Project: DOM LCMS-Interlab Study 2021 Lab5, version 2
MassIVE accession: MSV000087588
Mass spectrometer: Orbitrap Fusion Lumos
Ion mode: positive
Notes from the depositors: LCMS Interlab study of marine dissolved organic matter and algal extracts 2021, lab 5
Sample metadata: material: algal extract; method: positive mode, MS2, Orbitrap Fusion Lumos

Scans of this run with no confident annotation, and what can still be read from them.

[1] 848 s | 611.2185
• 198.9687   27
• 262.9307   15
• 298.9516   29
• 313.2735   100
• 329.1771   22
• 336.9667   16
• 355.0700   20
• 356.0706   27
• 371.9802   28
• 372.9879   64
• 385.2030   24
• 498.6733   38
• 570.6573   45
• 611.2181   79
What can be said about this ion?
No confident formula. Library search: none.

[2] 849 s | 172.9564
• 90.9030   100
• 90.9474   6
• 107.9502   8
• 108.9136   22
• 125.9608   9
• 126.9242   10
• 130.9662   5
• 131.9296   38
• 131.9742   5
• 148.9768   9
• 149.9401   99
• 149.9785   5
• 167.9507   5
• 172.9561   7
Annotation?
Likely inorganic or metal-containing ion. Confidence 0.80.

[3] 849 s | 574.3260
• 81.0696   6 "C6H9+"
• 83.0852   5 "C6H11+"
• 85.1008   6 "C6H13+"
• 95.0852   11 "C7H11+"
• 97.1009   4
• 109.1009   6 "C8H13+"
• 123.1167   4 "C9H15+"
• 191.0005   2
• 221.2265   2
• 239.2366   39 "C16H31O+"
• 257.2471   8 "C16H33O2+"
• 313.2733   100 "C19H37O3+"
• 331.2839   32 "C19H39O4+"
• 539.2880   2
Best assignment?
A weak lead: SQMG 16:0, C25H48O11S, [M+NH4]+. Confidence 0.59.

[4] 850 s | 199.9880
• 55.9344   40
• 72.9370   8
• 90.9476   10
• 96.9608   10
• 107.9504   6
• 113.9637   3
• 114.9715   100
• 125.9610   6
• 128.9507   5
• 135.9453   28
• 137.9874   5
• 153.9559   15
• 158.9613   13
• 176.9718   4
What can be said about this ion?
Likely inorganic or metal-containing ion. Confidence 0.80.

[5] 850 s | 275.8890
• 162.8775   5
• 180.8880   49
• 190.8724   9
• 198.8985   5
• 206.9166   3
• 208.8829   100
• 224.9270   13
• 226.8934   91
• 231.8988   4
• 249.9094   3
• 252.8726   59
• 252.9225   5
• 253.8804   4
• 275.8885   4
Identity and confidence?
Likely inorganic or metal-containing ion. Confidence 0.80.

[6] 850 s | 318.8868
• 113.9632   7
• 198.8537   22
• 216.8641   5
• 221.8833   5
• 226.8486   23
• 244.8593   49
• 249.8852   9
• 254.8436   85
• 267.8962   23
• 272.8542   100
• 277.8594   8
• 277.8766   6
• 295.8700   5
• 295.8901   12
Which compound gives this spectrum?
Likely inorganic or metal-containing ion. Confidence 0.80.

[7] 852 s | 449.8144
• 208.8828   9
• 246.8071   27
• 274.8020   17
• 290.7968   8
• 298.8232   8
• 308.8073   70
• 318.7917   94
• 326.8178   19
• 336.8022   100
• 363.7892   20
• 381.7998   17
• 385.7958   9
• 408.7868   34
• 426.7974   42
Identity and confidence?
Likely inorganic or metal-containing ion. Confidence 0.80.

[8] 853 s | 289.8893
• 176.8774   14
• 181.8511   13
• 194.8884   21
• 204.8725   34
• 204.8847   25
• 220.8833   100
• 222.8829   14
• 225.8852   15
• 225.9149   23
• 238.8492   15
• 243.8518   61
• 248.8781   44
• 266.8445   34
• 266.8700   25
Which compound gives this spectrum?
Likely inorganic or metal-containing ion. Confidence 0.65.

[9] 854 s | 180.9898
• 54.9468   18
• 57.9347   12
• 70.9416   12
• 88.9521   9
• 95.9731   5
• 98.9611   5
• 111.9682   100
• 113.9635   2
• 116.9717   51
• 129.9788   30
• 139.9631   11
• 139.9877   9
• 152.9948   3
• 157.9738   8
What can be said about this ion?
Likely inorganic or metal-containing ion. Confidence 0.80.

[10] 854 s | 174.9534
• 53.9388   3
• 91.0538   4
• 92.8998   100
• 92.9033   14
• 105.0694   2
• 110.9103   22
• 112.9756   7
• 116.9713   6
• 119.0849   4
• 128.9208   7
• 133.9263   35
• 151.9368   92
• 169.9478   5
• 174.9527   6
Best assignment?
Likely inorganic or metal-containing ion. A better scan would help confirm this. Confidence 0.78.

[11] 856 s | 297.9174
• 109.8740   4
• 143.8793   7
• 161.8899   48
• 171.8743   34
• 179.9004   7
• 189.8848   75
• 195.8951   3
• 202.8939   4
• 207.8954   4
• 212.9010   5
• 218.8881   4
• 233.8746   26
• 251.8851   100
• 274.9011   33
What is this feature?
Likely inorganic or metal-containing ion. Confidence 0.80.

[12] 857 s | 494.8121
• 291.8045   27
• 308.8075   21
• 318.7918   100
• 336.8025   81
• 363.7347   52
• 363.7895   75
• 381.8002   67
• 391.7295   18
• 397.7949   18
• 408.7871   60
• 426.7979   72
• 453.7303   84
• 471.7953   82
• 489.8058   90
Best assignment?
Likely inorganic or metal-containing ion. Confidence 0.80.

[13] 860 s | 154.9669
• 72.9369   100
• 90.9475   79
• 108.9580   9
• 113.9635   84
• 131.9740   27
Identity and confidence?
Likely inorganic or metal-containing ion. Confidence 0.80.

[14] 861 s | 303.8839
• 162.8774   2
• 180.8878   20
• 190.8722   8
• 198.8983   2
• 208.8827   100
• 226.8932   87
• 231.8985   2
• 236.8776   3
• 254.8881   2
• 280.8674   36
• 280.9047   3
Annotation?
Likely inorganic or metal-containing ion. Confidence 0.80.

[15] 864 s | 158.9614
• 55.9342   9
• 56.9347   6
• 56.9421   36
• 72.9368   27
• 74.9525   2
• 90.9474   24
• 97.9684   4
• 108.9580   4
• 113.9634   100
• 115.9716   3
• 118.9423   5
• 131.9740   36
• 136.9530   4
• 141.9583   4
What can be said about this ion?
Likely inorganic or metal-containing ion. Confidence 0.80.
